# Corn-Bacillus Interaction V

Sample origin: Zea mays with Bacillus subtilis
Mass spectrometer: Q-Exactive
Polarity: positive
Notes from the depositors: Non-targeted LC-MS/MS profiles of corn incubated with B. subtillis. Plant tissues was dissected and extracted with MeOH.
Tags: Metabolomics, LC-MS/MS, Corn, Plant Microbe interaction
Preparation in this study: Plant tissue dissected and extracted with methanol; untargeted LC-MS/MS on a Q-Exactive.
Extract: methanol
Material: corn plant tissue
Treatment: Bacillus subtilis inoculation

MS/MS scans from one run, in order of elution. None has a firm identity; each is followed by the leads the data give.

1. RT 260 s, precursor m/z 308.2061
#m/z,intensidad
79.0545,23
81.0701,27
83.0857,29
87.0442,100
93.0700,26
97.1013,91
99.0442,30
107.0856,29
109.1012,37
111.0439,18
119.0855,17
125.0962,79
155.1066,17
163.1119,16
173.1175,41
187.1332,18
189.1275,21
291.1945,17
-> Formula candidates: C14H30NO6+ 0.64. If right, neutral C14H26O6, [M+NH4]+. Under C14H30NO6+: fragments: 189.1275 C13H17O+, 187.1332 C10H19O3+, 173.1175 C9H17O3+, 163.1119 C11H15O+, 155.1066 C9H15O2+, 125.0962 C8H13O+, 119.0855 C9H11+, 111.0439 C6H7O2+, 109.1012 C8H13+, 107.0856 C8H11+, 99.0442 C5H7O2+, 97.1013 C7H13+, 93.0700 C7H9+, 87.0442 C4H7O2+, 83.0857 C6H11+, 81.0701 C6H9+, 79.0545 C6H7+.

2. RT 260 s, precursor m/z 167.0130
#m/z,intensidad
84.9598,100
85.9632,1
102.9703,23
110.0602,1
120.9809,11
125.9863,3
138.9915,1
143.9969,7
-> Reads as inorganic or metal-containing ion.

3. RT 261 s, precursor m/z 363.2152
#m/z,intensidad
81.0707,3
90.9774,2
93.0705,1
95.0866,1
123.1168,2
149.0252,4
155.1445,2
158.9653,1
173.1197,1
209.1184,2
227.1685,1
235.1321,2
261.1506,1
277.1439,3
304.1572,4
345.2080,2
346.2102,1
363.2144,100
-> Ion formula probably C21H31O5+. The call may need more than this one scan.

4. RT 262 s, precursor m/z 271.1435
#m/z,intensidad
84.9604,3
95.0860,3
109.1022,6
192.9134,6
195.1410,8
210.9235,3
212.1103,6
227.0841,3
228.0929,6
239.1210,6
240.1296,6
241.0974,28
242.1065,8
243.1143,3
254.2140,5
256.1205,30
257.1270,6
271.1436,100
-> Ion C16H19N2O2+, likely [M+H]+ of C16H18N2O2; structure open. This scan alone may not settle the call.
Fragment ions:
95.0860: C7H11+ loss of C9H8N2O2
109.1022: C8H13+ loss of C8H6N2O2
241.0974: C14H13N2O2+ loss of C2H6
242.1065: C14H14N2O2+•
243.1143: C14H15N2O2+ loss of C2H4
256.1205: C15H16N2O2+•
257.1270: C15H17N2O2+ loss of CH2
271.1436: C16H19N2O2+ precursor

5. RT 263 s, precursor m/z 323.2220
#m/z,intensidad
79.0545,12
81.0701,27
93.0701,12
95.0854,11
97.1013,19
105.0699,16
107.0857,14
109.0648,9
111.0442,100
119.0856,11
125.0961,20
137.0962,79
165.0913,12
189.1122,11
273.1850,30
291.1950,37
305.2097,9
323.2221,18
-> A weak lead: FA 18:4;O2 methyl ester, C19H30O4, [M+H]+.
Fragment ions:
79.0545: C6H7+
81.0701: C6H9+
93.0701: C7H9+
95.0854: C7H11+
97.1013: C7H13+
105.0699: C8H9+
107.0857: C8H11+
109.0648: C7H9O+
111.0442: C6H7O2+
119.0856: C9H11+
125.0961: C8H13O+ loss of C11H18O3
137.0962: C9H13O+ loss of C10H18O3
165.0913: C10H13O2+ loss of C9H18O2
189.1122: C9H17O4+ loss of C10H14
273.1850: C18H25O2+ loss of CH6O2
291.1950: C18H27O3+ loss of CH4O
305.2097: C19H29O3+ loss of H2O
323.2221: C19H31O4+ precursor

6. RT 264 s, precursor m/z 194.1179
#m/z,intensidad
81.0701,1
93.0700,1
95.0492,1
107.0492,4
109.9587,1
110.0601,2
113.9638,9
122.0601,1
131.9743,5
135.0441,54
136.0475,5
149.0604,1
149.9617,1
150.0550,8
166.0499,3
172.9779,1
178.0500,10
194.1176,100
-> Ion C11H16NO2+, likely [M+H]+ of C11H15NO2; structure open.
Fragment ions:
107.0492: C7H7O+ loss of C4H9NO
135.0441: C8H7O2+ loss of C3H9N
150.0550: C8H8NO2+ loss of C3H8
194.1176: C11H16NO2+ precursor

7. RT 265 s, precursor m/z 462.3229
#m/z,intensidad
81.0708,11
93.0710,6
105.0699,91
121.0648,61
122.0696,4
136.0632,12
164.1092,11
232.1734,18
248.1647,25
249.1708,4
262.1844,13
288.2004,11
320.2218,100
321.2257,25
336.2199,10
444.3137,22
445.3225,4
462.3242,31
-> Ion formula probably C27H44NO5+.
Fragment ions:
81.0708: C6H9+
105.0699: C8H9+
121.0648: C8H9O+
248.1647: C15H22NO2+
320.2218: C19H30NO3+ loss of C8H14O2
444.3137: C27H42NO4+ loss of H2O
462.3242: C27H44NO5+ precursor

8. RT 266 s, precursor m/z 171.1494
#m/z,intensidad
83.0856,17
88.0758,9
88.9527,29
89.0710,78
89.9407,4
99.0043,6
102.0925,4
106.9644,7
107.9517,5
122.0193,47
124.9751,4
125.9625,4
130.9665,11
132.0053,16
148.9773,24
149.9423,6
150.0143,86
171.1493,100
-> Ion formula probably C9H19N2O+. The call may need more than this one scan. Much of the strong signal is not assigned to this ion.

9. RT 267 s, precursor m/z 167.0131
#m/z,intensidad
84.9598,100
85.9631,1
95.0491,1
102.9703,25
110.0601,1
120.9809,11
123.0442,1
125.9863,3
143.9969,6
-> Reads as inorganic or metal-containing ion.

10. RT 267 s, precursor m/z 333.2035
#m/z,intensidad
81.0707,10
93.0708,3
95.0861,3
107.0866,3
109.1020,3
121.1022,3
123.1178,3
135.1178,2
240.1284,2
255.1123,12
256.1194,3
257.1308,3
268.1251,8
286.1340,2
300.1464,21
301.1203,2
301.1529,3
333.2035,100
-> Ion formula probably C18H30NaO4+. This scan alone may not settle the call.

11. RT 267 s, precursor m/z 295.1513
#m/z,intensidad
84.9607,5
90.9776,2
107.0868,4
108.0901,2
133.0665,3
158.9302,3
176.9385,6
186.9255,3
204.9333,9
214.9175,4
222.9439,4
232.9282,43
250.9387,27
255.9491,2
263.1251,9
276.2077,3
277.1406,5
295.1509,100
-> Ion C14H24NaO5+, likely [M+Na]+ of C14H24O5; structure open.

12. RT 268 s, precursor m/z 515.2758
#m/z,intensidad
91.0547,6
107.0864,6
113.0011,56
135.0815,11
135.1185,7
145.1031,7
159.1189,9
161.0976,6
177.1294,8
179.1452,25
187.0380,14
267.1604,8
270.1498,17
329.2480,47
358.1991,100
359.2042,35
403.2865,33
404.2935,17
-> By mass alone: 107.0864 C8H11+, 91.0547 C7H7+.

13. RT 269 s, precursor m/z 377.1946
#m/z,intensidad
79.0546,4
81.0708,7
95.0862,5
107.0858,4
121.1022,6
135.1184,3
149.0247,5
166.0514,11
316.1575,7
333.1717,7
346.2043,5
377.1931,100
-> Ion formula probably C19H30NaO6+. This scan alone may not settle the call.

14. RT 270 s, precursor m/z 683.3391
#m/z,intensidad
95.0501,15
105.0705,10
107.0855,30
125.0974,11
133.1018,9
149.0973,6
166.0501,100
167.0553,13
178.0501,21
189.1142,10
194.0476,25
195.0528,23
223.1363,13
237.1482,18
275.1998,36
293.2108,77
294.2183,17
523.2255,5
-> By mass alone: 133.1018 C10H13+, 107.0855 C8H11+, 105.0705 C8H9+, 95.0501 C6H7O+.

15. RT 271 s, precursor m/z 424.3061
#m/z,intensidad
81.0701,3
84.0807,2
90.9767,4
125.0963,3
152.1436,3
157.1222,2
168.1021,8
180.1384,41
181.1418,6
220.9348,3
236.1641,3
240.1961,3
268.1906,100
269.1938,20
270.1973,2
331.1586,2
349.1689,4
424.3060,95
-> Ion formula probably C24H42NO5+.
Fragment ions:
168.1021: C9H14NO2+
180.1384: C11H18NO+
268.1906: C15H26NO3+ loss of C9H16O2
424.3060: C24H42NO5+ precursor
